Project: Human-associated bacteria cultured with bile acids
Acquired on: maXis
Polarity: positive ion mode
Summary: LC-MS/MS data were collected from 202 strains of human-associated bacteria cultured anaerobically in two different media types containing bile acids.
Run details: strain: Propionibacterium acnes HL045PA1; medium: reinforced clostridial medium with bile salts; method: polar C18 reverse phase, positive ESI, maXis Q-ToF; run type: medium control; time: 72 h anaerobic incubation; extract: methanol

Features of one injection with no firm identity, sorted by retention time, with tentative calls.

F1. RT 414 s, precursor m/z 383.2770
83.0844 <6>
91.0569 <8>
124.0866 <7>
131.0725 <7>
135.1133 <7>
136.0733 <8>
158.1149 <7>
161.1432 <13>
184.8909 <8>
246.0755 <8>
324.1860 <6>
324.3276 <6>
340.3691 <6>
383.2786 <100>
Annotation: Tentative composition C22H39O5+. This scan alone may not settle the call.

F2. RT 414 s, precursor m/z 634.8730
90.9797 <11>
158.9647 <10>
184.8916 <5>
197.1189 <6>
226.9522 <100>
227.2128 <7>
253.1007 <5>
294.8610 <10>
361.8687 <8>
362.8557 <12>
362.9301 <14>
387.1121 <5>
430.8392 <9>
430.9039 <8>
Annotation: Reads as inorganic or metal-containing ion. This scan alone may not settle the call.

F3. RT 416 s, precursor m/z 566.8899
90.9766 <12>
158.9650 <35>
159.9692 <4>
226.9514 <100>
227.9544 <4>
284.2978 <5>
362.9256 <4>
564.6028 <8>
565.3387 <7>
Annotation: Reads as inorganic or metal-containing ion.

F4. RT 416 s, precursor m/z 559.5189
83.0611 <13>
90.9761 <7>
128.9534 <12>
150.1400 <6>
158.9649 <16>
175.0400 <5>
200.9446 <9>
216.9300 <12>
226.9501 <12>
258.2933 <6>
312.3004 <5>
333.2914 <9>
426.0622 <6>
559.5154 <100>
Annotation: Low-mass fragments fit 83.0611 C4H7N2+.

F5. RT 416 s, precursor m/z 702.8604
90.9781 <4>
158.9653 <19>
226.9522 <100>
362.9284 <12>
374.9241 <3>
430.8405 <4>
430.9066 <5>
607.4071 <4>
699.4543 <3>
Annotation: Likely salt cluster ion: C7H14O21P2Na9+. This scan alone may not settle the call.

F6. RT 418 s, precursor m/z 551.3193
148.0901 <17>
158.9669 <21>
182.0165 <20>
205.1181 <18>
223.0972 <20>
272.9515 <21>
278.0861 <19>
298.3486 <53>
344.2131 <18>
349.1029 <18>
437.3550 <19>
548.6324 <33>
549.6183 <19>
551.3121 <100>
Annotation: Not annotated.

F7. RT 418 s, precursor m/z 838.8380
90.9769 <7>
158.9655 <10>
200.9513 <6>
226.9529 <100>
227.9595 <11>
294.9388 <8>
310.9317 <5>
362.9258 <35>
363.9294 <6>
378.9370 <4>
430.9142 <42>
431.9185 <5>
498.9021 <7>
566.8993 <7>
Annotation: Likely salt cluster ion: C12H12O24Na13+.

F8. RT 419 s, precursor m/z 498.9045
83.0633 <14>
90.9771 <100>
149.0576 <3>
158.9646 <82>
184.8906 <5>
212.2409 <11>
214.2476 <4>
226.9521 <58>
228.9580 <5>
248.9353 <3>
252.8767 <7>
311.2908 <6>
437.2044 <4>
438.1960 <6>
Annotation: Likely salt cluster ion: C7H3O10F6Na6+.

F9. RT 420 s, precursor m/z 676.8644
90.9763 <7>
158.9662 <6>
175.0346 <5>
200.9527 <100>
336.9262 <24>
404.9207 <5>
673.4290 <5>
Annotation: Reads as inorganic or metal-containing ion. This scan alone may not settle the call.

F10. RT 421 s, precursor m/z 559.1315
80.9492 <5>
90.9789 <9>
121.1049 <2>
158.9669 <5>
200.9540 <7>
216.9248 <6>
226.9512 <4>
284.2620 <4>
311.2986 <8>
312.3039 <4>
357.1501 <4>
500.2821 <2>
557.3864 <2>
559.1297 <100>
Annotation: Tentative composition C26H33BrNaO7+.
